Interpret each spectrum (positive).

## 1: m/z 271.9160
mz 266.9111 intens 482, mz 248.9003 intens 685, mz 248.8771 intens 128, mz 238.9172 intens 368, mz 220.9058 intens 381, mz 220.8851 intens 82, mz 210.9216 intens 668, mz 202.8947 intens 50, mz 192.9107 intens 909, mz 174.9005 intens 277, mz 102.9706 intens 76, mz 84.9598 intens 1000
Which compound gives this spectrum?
Reads as inorganic or metal-containing ion. Estimated probability 0.80. It comes off at 748 s.

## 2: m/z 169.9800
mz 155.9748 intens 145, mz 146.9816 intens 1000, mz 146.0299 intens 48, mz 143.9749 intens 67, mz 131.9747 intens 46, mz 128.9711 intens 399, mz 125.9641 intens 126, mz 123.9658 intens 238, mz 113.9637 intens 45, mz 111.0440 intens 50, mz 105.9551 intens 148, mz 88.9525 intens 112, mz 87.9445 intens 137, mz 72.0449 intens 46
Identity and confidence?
Reads as inorganic or metal-containing ion. Estimated probability 0.80. It comes off at 749 s.

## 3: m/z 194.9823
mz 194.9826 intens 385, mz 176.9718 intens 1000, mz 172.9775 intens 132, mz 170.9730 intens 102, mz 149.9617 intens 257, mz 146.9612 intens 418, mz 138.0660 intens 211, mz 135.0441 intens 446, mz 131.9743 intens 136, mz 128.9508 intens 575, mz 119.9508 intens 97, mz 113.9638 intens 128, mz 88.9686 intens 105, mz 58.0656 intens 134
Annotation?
Reads as inorganic or metal-containing ion. Estimated probability 0.80. It comes off at 750 s.

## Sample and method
Species: Homo sapiens
MS platform: Q Exactive
Sample metadata: extract: 80% methanol; material: saliva; time: 10:00 h
Project: SEED - Saliva Dataset
Repository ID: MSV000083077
